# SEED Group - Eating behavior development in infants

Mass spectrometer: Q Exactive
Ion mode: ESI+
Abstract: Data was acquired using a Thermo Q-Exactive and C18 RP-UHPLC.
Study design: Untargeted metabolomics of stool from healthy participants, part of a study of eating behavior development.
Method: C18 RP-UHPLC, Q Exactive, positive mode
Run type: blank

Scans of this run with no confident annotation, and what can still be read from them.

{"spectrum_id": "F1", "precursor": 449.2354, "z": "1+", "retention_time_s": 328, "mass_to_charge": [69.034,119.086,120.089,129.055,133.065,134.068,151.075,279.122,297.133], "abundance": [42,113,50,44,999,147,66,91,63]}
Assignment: Low-mass fragments fit 119.086 C9H11+. Formula: undetermined. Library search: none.

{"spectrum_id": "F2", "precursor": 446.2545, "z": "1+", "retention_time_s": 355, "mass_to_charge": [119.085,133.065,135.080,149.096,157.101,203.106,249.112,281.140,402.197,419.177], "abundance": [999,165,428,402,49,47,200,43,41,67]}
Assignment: Best ion formula, uncertain: C25H36NO6+.
Assigned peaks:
281.140 = C15H21O5+
249.112 = C14H17O4+
203.106 = C13H15O2+
157.101 = C12H13+
149.096 = C10H13O+
135.080 = C9H11O+
133.065 = C9H9O+
119.085 = C9H11+

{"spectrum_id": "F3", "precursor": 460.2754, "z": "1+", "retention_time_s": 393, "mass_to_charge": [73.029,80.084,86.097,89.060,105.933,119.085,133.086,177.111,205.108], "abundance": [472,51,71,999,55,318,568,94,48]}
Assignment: C19H42NO11+; most likely C19H38O11 as [M+NH4]+. No structure assigned. This scan alone may not settle the call.
Chance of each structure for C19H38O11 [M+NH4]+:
O=COCCOCCOCCOCCOCCOCCOCCOCCOCCO (in silico): 0.17
none of these: 0.83
Assigned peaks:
133.086 = C6H13O3+
119.085 = C9H11+
89.060 = C4H9O2+
73.029 = C3H5O2+

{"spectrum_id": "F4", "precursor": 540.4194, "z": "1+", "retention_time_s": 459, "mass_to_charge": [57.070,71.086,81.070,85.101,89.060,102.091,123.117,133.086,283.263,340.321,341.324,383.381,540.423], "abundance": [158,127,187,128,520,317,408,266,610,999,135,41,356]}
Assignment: Low-mass fragments fit 133.086 C6H13O3+, 123.117 C9H15+, 89.060 C4H9O2+, 85.101 C6H13+, 81.070 C6H9+, 71.086 C5H11+, 57.070 C4H9+. Commonly read as 133.086 (polyethylene glycol unit), 89.060 (polyethylene glycol unit), though other structures fit. Formula: undetermined. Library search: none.
